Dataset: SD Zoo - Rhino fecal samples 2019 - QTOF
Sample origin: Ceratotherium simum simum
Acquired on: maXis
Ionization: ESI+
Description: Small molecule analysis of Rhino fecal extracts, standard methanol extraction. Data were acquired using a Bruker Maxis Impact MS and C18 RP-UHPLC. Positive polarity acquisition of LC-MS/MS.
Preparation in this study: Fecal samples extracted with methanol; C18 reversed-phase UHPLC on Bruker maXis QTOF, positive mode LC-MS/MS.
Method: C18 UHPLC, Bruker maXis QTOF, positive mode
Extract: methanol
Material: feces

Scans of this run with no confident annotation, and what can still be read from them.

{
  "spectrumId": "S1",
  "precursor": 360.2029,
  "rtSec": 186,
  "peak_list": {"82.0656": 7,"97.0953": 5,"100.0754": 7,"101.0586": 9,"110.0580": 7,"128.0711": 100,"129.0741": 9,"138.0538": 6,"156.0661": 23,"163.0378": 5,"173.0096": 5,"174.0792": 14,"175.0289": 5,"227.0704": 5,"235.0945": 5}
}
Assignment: Fragment formulas: 156.0661 C7H10NO3+, 138.0538 C7H8NO2+, 128.0711 C6H10NO2+, 101.0586 C5H9O2+, 100.0754 C5H10NO+, 82.0656 C5H8N+. Ion C17H30NO7+, likely [M+H]+ of C17H29NO7; structure open. Confidence 0.86.

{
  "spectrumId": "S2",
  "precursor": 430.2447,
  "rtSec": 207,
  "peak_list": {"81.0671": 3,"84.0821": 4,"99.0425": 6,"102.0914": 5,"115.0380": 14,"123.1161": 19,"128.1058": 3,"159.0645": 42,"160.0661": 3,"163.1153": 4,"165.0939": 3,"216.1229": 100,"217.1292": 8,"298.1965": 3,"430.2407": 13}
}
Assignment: Fragment formulas: 216.1229 C10H18NO4+, 159.0645 C7H11O4+, 123.1161 C9H15+, 115.0380 C5H7O3+. [M+H]+ of C21H35NO8, probably COC(=O)CCC(=O)OCCN1C(C)(C)CC(OC(=O)CCC(=O)OC)CC1(C)C. Class: Carboxylic acids and derivatives. Confidence 0.78.
Ranked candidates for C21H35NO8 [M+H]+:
- 0.78 COC(=O)CCC(=O)OCCN1C(C)(C)CC(OC(=O)CCC(=O)OC)CC1(C)C
- 0.22 other

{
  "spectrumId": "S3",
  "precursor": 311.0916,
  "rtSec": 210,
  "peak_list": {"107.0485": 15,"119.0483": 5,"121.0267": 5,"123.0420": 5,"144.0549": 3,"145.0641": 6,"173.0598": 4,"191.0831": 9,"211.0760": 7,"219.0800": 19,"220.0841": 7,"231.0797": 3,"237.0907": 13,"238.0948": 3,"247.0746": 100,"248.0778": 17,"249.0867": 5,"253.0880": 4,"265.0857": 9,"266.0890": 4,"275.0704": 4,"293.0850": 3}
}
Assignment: Precursor loses CH2O2 + H2O to 247.0746, C2H2O3 to 237.0907. Fragments: 247.0746 C17H11O2+, 237.0907 C16H13O2+, 219.0800 C16H11O+, 107.0485 C7H7O+. Ion C18H15O5+, likely [M+H]+ of C18H14O5; structure open. Confidence 0.87.

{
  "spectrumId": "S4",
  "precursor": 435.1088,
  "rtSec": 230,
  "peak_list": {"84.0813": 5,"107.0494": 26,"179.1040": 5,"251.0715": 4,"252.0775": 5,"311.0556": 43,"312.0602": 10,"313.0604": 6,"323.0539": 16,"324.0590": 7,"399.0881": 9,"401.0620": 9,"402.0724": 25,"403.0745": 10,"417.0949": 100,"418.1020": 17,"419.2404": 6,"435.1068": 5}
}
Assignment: Fragments: 417.0949 C24H17O7+, 323.0539 C18H11O6+, 311.0556 C17H11O6+, 107.0494 C7H7O+. Ion C24H19O8+, likely [M+H]+ of C24H18O8; structure open. Confidence 0.85.

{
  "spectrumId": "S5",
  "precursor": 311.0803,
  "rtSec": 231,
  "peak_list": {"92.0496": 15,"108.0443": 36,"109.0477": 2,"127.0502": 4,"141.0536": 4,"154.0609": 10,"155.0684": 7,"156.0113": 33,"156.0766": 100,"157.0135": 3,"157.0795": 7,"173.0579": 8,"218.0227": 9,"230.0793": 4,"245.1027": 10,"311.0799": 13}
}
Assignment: Assigned ions: 245.1027 C12H13N4O2+, 156.0766 C6H10N3O2+, 156.0113 C6H6NO2S+, 154.0609 C6H8N3O2+, 108.0443 C6H6NO+, 92.0496 C6H6N+. [M+H]+ of C12H14N4O4S, probably Sulfadimethoxine, COc1cc(NS(=O)(=O)c2ccc(N)cc2)nc(OC)n1. Class: Benzene and substituted derivatives. Confidence 0.79.
Ranked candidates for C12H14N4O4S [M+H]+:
- 0.79 Sulfadimethoxine, COc1cc(NS(=O)(=O)c2ccc(N)cc2)nc(OC)n1
- 0.09 sulphamoprine, COc1cc(OC)nc(NS(=O)(=O)c2ccc(N)cc2)n1
- 0.05 Sulfadoxine, COc1ncnc(NS(=O)(=O)c2ccc(N)cc2)c1OC
- 0.07 other

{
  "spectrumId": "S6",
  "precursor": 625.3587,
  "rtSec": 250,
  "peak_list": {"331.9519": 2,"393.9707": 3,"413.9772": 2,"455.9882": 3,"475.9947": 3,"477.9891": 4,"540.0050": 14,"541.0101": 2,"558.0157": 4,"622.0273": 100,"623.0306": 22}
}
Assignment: The ion is C34H49N4O7+. This scan alone may not settle the call. Some main peaks are unassigned, so the spectrum may be mixed.

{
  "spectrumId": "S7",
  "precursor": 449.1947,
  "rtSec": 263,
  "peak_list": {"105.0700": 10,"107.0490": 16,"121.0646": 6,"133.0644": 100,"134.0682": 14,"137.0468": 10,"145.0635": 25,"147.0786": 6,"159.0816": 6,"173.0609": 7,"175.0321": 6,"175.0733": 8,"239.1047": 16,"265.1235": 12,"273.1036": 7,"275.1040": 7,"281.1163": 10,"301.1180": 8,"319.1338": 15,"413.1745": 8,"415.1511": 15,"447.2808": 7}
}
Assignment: Assigned ions: 133.0644 C9H9O+, 107.0490 C7H7O+. Ion C27H29O6+, likely [M+H]+ of C27H28O6; structure open. Confidence 0.85.

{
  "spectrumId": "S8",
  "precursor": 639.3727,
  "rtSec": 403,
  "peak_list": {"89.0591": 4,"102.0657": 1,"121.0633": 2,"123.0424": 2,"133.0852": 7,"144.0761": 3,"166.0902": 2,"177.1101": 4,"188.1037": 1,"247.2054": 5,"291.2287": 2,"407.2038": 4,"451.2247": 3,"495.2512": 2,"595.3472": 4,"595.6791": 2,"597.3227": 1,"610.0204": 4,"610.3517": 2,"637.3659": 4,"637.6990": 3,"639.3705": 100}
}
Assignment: Precursor loses C3H6 to 597.3227. Low-mass fragments fit 144.0761 C5H10N3O2+, 89.0591 C4H9O2+. No confident formula. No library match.
